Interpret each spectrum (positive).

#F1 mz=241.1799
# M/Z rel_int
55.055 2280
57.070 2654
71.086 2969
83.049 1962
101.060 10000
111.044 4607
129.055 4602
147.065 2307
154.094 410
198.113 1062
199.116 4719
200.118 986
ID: [M+H-H2O]+ of C14H26O4; a weak lead is Mono(2-ethylhexyl) adipate, CCCCC(CC)COC(=O)CCCCC(=O)O or something close to it. (p = 0.51). Retention 9.2 min.
Assigned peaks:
55.055 C4H7+
57.070 C4H9+
71.086 C5H11+
83.049 C5H7O+
101.060 C5H9O2+
111.044 C6H7O2+
129.055 C6H9O3+

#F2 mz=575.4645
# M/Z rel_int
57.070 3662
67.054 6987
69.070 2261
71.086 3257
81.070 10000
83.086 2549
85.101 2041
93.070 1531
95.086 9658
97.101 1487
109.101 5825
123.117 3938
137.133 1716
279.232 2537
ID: Ion formula probably C36H63O5+. Retention 9.2 min.
Assigned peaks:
57.070 C4H9+
67.054 C5H7+
69.070 C5H9+
71.086 C5H11+
81.070 C6H9+
83.086 C6H11+
85.101 C6H13+
93.070 C7H9+
95.086 C7H11+
97.101 C7H13+
109.101 C8H13+
123.117 C9H15+
137.133 C10H17+
279.232 C18H31O2+

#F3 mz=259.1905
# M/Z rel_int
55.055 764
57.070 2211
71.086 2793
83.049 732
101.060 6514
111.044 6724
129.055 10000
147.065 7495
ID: Likely Mono(2-ethylhexyl) adipate, CCCCC(CC)COC(=O)CCCCC(=O)O or a close isomer (C14H26O4, [M+H]+). (p = 0.83). Retention 9.2 min.
Assigned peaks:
55.055 C4H7+
57.070 C4H9+
71.086 C5H11+
83.049 C5H7O+
101.060 C5H9O2+
111.044 C6H7O2+
129.055 C6H9O3+
147.065 C6H11O4+
Chance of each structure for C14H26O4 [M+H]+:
40% Mono(2-ethylhexyl) adipate, CCCCC(CC)COC(=O)CCCCC(=O)O
4% Diisobutyl adipate, CC(C)COC(=O)CCCCC(=O)OCC(C)C
56% other

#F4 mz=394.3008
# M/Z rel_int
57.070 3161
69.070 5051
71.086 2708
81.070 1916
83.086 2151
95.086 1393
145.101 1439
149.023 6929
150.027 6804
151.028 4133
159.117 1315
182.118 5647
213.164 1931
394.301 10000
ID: Small ions: 159.117 C12H15+, 145.101 C11H13+, 95.086 C7H11+, 83.086 C6H11+, 81.070 C6H9+, 71.086 C5H11+, 69.070 C5H9+, 57.070 C4H9+. Retention 9.3 min.

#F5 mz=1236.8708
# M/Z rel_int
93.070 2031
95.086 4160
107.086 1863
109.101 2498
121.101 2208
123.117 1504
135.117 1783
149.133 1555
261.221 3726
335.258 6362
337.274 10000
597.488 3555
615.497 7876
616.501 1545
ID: Small ions: 149.133 C11H17+, 135.117 C10H15+, 123.117 C9H15+, 121.101 C9H13+, 109.101 C8H13+, 107.086 C8H11+, 95.086 C7H11+, 93.070 C7H9+. Retention 9.3 min.

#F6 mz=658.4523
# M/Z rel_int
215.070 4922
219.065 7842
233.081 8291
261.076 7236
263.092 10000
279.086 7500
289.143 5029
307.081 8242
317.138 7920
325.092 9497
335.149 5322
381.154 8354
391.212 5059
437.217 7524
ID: Ion formula probably C35H64NO10+. (p = 0.67). Retention 9.3 min.
Assigned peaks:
215.070 C13H11O3+
219.065 C12H11O4+
233.081 C13H13O4+
261.076 C14H13O5+
263.092 C14H15O5+
279.086 C14H15O6+
289.143 C17H21O4+
307.081 C15H15O7+
317.138 C18H21O5+
325.092 C15H17O8+
335.149 C18H23O6+

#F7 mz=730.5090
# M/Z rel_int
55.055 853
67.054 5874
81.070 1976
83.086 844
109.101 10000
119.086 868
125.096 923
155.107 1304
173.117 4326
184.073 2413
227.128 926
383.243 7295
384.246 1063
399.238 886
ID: Formula candidates: C39H72NO11+, score 0.66. If C39H72NO11+: assigned ions: 399.238 C21H35O7+, 383.243 C21H35O6+, 227.128 C12H19O4+, 173.117 C9H17O3+, 155.107 C9H15O2+, 125.096 C8H13O+, 119.086 C9H11+, 109.101 C8H13+, 83.086 C6H11+, 81.070 C6H9+, 67.054 C5H7+, 55.055 C4H7+. Retention 9.3 min.

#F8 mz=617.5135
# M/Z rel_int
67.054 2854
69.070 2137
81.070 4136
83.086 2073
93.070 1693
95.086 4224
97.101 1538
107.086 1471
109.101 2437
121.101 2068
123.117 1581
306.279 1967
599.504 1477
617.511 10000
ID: Ion formula probably C39H69O5+. (p = 0.70). Retention 9.3 min.
Assigned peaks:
67.054 C5H7+
69.070 C5H9+
81.070 C6H9+
83.086 C6H11+
93.070 C7H9+
95.086 C7H11+
97.101 C7H13+
107.086 C8H11+
109.101 C8H13+
121.101 C9H13+
123.117 C9H15+
599.504 C39H67O4+
617.511 C39H69O5+ precursor

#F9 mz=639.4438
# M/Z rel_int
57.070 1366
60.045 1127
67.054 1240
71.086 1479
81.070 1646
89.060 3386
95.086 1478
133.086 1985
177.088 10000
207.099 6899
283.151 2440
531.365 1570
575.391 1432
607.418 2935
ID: Precursor loses CH4O to 607.418. Small ions: 133.086 C6H13O3+, 95.086 C7H11+, 89.060 C4H9O2+, 81.070 C6H9+, 71.086 C5H11+, 67.054 C5H7+, 60.045 C2H6NO+, 57.070 C4H9+. Often a marker: 133.086 (polyethylene glycol unit), 89.060 (polyethylene glycol unit); isomers are possible. Retention 9.3 min.

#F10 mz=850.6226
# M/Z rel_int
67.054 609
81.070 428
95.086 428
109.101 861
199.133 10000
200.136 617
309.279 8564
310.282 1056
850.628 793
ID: Small ions: 109.101 C8H13+, 67.054 C5H7+. Retention 9.3 min.

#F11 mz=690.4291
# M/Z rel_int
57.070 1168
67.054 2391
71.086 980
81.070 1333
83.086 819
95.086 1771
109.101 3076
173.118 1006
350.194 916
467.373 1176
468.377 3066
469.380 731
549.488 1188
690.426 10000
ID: Formula candidates: C35H61N3NaO9+, score 0.85. The first would be C35H61N3O9 as [M+Na]+. If C35H61N3NaO9+: main product ions: 468.377 C24H51N3NaO4+, 467.373 C28H51O5+, 350.194 C17H29NNaO5+, 173.118 C9H17O3+, 109.101 C8H13+, 95.086 C7H11+, 83.086 C6H11+, 81.070 C6H9+, 71.086 C5H11+, 67.054 C5H7+, 57.070 C4H9+. Retention 9.4 min.

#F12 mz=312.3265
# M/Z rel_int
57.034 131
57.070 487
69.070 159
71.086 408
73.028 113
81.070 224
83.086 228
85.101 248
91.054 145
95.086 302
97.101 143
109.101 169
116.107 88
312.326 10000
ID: C20H42NO+; most likely C20H41NO as [M+H]+. No structure assigned. (p = 0.86). Retention 9.4 min.
Assigned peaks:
57.034 C3H5O+
57.070 C4H9+
69.070 C5H9+
71.086 C5H11+
81.070 C6H9+
83.086 C6H11+
85.101 C6H13+
95.086 C7H11+
97.101 C7H13+
109.101 C8H13+
116.107 C6H14NO+
312.326 C20H42NO+ precursor

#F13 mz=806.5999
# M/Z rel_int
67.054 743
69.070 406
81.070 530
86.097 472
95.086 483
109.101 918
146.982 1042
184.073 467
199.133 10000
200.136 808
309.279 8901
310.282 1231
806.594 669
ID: Small ions: 109.101 C8H13+, 81.070 C6H9+, 67.054 C5H7+. Retention 9.4 min.

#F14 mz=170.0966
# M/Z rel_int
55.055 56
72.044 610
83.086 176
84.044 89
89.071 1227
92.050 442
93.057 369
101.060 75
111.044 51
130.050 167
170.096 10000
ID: Composition C12H12N+; not identified further. Retention 9.4 min.

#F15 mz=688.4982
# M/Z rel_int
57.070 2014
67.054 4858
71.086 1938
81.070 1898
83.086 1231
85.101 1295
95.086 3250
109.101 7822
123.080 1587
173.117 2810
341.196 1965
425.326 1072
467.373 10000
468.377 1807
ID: Small ions: 173.117 C9H17O3+, 123.080 C8H11O+, 109.101 C8H13+, 95.086 C7H11+, 85.101 C6H13+, 83.086 C6H11+, 81.070 C6H9+, 71.086 C5H11+, 67.054 C5H7+, 57.070 C4H9+. Formula candidates: C37H70NO10+, score 0.46. Retention 9.4 min.

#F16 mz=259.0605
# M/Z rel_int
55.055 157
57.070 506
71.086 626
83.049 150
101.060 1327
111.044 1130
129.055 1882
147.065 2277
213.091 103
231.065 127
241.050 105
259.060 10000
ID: Ion formula probably C14H11O5+. Retention 9.4 min.

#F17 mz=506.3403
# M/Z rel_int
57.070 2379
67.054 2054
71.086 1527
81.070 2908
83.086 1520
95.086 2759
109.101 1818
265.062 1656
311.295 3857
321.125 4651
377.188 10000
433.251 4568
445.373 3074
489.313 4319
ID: Ion formula probably C29H49NO4P+. (p = 0.51). Retention 9.4 min.
Assigned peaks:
57.070 C4H9+
67.054 C5H7+
71.086 C5H11+
81.070 C6H9+
83.086 C6H11+
95.086 C7H11+
109.101 C8H13+
265.062 C13H14O4P+
321.125 C17H22O4P+
377.188 C21H30O4P+
433.251 C25H38O4P+
489.313 C29H46O4P+

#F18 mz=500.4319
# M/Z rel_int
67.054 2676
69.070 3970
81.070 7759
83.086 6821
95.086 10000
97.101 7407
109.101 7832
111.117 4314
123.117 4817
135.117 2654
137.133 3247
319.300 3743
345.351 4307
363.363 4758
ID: Formula candidates: C29H58NO5+, score 0.58. If C29H58NO5+: fragments: 363.363 C25H47O+, 137.133 C10H17+, 135.117 C10H15+, 123.117 C9H15+, 111.117 C8H15+, 109.101 C8H13+, 97.101 C7H13+, 95.086 C7H11+, 83.086 C6H11+, 81.070 C6H9+, 69.070 C5H9+, 67.054 C5H7+. Retention 9.4 min.

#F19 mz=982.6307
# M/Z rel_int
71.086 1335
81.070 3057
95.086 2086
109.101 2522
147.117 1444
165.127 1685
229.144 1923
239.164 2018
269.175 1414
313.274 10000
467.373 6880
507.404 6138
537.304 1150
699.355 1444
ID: Small ions: 165.127 C11H17O+, 147.117 C11H15+, 109.101 C8H13+, 95.086 C7H11+, 81.070 C6H9+, 71.086 C5H11+. Retention 9.4 min.

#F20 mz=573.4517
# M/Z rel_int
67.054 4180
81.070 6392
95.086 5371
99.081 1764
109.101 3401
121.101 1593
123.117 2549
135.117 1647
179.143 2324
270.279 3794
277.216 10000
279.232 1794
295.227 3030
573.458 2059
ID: Ion formula probably C36H61O5+. (p = 0.55). Retention 9.4 min.
Assigned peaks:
67.054 C5H7+
81.070 C6H9+
95.086 C7H11+
99.081 C6H11O+
109.101 C8H13+
121.101 C9H13+
123.117 C9H15+
135.117 C10H15+
179.143 C12H19O+
277.216 C18H29O2+
279.232 C18H31O2+
295.227 C18H31O3+
573.458 C36H61O5+ precursor

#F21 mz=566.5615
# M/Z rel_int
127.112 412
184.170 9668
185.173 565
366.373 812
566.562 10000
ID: C35H72N3O2+; most likely C35H71N3O2 as [M+H]+. No structure assigned. Likely class: Fatty Acyls. (p = 0.88). Retention 9.4 min.
Assigned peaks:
127.112 C8H15O+
184.170 C11H22NO+
366.373 C24H48NO+
566.562 C35H72N3O2+ precursor
Chance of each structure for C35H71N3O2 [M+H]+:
14% CCCCCCCCCCCCCCCCCCCC(=O)NCCCCNCCCNC(=O)CCCCCCC (in silico)
86% other

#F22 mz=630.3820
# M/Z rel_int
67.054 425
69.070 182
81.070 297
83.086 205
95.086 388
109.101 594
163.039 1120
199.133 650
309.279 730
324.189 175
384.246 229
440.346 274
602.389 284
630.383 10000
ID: Ion formula probably C31H53N5NaO7+. (p = 0.63). Retention 9.4 min.
Assigned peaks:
67.054 C5H7+
69.070 C5H9+
81.070 C6H9+
83.086 C6H11+
95.086 C7H11+
109.101 C8H13+
163.039 C9H7O3+
199.133 C11H19O3+
309.279 C20H37O2+
602.389 C30H53N5NaO6+
630.383 C31H53N5NaO7+ precursor

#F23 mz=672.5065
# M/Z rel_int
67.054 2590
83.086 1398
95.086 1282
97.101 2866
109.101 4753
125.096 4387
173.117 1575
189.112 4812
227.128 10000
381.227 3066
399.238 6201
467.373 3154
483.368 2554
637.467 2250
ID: Ion formula probably C37H70NO9+. Retention 9.5 min.
Assigned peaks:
67.054 C5H7+
83.086 C6H11+
95.086 C7H11+
97.101 C7H13+
109.101 C8H13+
125.096 C8H13O+
173.117 C9H17O3+
189.112 C9H17O4+
227.128 C12H19O4+
399.238 C21H35O7+
467.373 C28H51O5+
483.368 C28H51O6+
637.467 C37H65O8+

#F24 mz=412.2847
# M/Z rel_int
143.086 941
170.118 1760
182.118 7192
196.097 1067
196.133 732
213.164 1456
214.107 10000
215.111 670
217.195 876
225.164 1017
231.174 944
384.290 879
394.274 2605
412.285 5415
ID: Composition C26H38NO3+; not identified further. Likely class: Prenol lipids. (p = 0.99). Retention 9.5 min.
Assigned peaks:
143.086 C11H11+
170.118 C9H16NO2+
182.118 C10H16NO2+
196.097 C10H14NO3+
196.133 C11H18NO2+
213.164 C16H21+
217.195 C16H25+
225.164 C17H21+
231.174 C16H23O+
384.290 C25H38NO2+
394.274 C26H36NO2+
412.285 C26H38NO3+ precursor

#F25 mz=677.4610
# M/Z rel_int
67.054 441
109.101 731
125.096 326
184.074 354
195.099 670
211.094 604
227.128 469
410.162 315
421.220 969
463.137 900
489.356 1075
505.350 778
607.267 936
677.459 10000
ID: Small ions: 125.096 C8H13O+, 109.101 C8H13+, 67.054 C5H7+. Retention 9.5 min.

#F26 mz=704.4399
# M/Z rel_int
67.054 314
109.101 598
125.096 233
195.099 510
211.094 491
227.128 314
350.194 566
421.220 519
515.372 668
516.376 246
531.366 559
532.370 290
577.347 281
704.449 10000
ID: Small ions: 125.096 C8H13O+, 109.101 C8H13+, 67.054 C5H7+. Retention 9.5 min.

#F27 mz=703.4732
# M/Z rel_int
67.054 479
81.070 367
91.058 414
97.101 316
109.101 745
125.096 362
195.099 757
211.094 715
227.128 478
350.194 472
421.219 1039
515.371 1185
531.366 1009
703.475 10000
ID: Ion formula probably C39H68NaO9+. Retention 9.5 min.
Assigned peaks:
67.054 C5H7+
81.070 C6H9+
97.101 C7H13+
109.101 C8H13+
125.096 C8H13O+
195.099 C9H16NaO3+
211.094 C9H16NaO4+
227.128 C12H19O4+
421.219 C21H34NaO7+
515.371 C30H52NaO5+
531.366 C30H52NaO6+
703.475 C39H68NaO9+ precursor

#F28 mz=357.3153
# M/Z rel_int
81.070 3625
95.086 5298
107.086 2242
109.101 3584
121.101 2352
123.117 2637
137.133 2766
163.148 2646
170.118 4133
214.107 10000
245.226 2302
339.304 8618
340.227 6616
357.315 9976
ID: C25H41O+; most likely C25H40O as [M+H]+. No structure assigned. (p = 0.75). Retention 9.5 min.
Assigned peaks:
81.070 C6H9+
95.086 C7H11+
107.086 C8H11+
109.101 C8H13+
121.101 C9H13+
123.117 C9H15+
137.133 C10H17+
163.148 C12H19+
245.226 C18H29+
339.304 C25H39+
357.315 C25H41O+ precursor

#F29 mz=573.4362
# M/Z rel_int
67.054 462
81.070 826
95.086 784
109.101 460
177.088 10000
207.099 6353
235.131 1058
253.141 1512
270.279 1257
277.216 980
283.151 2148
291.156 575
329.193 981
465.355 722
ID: Small ions: 95.086 C7H11+, 81.070 C6H9+. Retention 9.5 min.

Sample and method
Sample origin: Alternaria
Acquired on: Q Exactive
Method: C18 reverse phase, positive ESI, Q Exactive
Material: fungal culture extract
Extract: ethyl acetate
Time: 3 weeks
Data set: Chemical and Genetic Fungal Diversity
Tags: LCMS, ALTERNARIA
